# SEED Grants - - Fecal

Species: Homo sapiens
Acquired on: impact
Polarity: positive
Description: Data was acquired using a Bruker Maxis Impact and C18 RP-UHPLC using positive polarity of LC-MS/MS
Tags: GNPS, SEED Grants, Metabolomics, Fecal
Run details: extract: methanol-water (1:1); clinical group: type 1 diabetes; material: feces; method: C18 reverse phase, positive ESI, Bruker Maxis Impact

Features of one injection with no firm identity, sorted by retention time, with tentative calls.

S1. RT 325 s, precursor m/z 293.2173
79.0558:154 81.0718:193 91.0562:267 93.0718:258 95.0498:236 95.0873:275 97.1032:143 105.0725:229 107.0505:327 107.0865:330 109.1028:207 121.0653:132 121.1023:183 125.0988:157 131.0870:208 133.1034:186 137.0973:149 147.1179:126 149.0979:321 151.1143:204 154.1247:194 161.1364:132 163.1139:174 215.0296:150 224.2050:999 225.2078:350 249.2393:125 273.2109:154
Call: Mass differences fit HF to 273.2109. Fragments with one fitting formula: 79.0558 C6H7+. No confident formula. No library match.

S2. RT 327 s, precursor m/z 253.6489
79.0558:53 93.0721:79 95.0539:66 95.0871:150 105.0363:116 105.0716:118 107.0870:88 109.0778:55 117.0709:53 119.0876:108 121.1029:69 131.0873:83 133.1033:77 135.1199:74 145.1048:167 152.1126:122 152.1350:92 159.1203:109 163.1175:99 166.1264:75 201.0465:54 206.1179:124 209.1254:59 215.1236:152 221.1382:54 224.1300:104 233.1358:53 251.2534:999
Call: No confident formula. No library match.

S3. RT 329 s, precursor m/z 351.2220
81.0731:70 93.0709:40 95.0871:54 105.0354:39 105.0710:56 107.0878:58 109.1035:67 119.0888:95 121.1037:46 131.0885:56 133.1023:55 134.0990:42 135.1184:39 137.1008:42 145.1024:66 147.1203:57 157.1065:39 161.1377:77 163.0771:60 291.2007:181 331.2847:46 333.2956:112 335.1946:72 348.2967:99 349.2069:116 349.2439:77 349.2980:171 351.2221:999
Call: Mass differences fit C2H4O2 to 291.2007. Fragments with one fitting formula: 135.1184 C10H15+, 95.0871 C7H11+, 93.0709 C7H9+. No confident formula. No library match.

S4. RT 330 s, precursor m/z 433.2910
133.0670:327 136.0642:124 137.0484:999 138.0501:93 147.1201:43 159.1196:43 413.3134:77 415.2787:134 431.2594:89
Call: Mass differences fit H2O to 415.2787. Formula candidates: C25H41N2O2S+ (score 0.19, explains 70%). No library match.

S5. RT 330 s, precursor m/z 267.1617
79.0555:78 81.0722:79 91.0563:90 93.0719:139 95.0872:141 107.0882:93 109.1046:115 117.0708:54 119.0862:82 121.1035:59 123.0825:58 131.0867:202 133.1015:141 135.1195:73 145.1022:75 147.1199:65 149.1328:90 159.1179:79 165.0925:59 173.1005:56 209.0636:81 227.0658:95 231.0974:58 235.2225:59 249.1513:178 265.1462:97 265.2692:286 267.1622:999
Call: Mass differences fit H2O to 249.1513, C5H8O4 to 135.1195, C6H10O4 to 121.1035. Fragments with one fitting formula: 149.1328 C11H17+, 95.0872 C7H11+, 79.0555 C6H7+. No confident formula. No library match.

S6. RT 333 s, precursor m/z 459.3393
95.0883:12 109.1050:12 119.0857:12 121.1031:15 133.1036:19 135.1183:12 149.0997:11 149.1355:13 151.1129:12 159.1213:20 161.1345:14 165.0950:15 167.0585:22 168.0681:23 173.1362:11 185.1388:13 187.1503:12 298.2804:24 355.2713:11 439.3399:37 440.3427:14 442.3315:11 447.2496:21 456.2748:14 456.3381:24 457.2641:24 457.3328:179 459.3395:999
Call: Fragments with one fitting formula: 151.1129 C10H15O+, 135.1183 C10H15+. No confident formula. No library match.

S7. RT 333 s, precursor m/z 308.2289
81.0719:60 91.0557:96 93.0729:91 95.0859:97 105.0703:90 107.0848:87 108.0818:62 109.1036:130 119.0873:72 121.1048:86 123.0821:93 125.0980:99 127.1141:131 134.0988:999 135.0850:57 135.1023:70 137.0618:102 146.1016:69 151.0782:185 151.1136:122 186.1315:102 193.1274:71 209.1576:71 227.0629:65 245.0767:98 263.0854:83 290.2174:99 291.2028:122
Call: Mass differences fit NH3 to 291.2028. Fragments with one fitting formula: 108.0818 C7H10N+, 95.0859 C7H11+. No confident formula. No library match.

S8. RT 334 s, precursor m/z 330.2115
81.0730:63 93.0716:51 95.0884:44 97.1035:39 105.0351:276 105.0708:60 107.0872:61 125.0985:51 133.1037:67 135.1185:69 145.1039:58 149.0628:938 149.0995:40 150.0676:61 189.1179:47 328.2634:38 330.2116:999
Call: Fragments with one fitting formula: 107.0872 C8H11+. Formula candidates: C17H32NO3S+ (score 0.21, explains 61%). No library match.

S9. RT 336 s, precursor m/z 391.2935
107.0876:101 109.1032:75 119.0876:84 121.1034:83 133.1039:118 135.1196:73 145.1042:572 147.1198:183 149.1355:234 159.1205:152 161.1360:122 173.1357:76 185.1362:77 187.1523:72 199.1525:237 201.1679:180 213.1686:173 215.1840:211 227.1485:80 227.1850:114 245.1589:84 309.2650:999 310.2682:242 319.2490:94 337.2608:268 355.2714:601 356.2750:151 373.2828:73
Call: Mass differences fit 2 H2O to 355.2714, 3 H2O to 337.2608. No confident formula. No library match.

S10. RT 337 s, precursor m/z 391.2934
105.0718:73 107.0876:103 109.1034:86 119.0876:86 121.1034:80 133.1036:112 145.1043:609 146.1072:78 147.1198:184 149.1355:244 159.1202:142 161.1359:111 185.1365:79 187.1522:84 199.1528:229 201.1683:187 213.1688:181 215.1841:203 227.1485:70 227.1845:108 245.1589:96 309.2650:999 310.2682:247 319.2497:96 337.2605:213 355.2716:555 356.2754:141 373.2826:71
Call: Mass differences fit 2 H2O to 355.2716, 3 H2O to 337.2605. No confident formula. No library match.

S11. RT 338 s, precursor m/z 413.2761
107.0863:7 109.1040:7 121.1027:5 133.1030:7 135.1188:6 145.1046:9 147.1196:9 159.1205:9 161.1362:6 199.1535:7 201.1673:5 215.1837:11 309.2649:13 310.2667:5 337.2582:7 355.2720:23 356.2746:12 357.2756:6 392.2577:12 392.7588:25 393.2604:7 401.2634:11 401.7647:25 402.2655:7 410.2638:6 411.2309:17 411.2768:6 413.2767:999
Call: Fragments with one fitting formula: 121.1027 C9H13+, 107.0863 C8H11+. No confident formula. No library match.

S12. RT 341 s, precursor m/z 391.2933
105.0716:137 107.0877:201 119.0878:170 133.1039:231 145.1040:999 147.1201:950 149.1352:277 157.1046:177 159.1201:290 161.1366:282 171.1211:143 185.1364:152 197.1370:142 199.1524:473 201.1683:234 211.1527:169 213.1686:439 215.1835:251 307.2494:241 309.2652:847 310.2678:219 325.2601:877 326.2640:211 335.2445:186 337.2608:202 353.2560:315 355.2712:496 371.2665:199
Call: Mass differences fit 2 H2O to 355.2712, 3 H2O to 337.2608. No confident formula. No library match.

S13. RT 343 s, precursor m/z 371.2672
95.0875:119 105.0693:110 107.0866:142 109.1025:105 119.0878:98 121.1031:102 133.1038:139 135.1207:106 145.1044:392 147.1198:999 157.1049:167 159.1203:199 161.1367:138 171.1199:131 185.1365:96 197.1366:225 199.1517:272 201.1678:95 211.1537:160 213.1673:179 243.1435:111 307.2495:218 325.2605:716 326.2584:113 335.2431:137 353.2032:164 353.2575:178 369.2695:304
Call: Mass differences fit H2O to 353.2575, 2 H2O to 335.2431, CH2O2 to 325.2605, CH2O2 + H2O to 307.2495. Fragments with one fitting formula: 109.1025 C8H13+, 107.0866 C8H11+. No confident formula. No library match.

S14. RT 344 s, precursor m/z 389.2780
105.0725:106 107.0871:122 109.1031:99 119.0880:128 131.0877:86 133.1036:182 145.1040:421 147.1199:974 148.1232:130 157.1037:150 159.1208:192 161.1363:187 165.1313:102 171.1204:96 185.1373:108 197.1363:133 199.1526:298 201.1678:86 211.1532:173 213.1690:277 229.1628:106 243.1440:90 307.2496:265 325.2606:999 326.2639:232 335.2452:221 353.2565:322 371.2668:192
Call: Mass differences fit H2O to 371.2668, 2 H2O to 353.2565, 3 H2O to 335.2452, CH2O2 + H2O to 325.2606. Fragments with one fitting formula: 107.0871 C8H11+. No confident formula. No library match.

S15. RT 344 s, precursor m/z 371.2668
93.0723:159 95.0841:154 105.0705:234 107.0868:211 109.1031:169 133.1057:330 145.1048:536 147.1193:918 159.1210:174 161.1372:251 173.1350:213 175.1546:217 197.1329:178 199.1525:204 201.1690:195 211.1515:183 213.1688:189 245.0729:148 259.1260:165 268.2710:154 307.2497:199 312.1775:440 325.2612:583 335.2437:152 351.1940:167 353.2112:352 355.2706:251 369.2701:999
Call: Mass differences fit 2 H2O to 335.2437, CH2O2 to 325.2612, CH2O2 + H2O to 307.2497. Fragments with one fitting formula: 107.0868 C8H11+. No confident formula. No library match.

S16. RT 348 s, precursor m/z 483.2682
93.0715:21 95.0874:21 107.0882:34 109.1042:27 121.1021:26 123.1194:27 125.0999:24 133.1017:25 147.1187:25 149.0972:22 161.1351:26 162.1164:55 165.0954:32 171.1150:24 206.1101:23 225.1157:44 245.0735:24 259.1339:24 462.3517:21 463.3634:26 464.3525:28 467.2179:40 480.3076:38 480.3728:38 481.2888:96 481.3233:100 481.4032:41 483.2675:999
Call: Fragments with one fitting formula: 121.1021 C9H13+, 93.0715 C7H9+. No confident formula. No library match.

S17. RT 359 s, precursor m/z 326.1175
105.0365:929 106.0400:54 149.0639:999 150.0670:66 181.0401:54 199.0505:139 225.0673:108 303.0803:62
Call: Formula candidates: C14H20N3O4S+ (score 0.22, explains 82%). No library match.

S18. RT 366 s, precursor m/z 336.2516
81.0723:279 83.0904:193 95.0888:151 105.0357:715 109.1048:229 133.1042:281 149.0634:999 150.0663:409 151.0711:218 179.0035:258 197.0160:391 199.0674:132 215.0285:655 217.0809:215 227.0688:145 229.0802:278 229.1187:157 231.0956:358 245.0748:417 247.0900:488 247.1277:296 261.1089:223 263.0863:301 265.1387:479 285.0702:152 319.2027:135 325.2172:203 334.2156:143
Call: Ion formula probably C20H34NO3+. A better scan would help confirm this. Some main peaks are unassigned, so the spectrum may be mixed.

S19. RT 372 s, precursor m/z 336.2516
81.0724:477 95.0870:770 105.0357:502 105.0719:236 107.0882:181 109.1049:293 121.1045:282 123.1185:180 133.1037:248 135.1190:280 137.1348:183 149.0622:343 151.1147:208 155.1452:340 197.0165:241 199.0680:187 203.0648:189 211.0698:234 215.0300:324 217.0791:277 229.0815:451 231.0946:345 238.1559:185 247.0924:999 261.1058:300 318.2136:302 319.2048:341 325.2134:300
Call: Ion formula probably C20H34NO3+. A better scan would help confirm this. Some main peaks are unassigned, so the spectrum may be mixed.
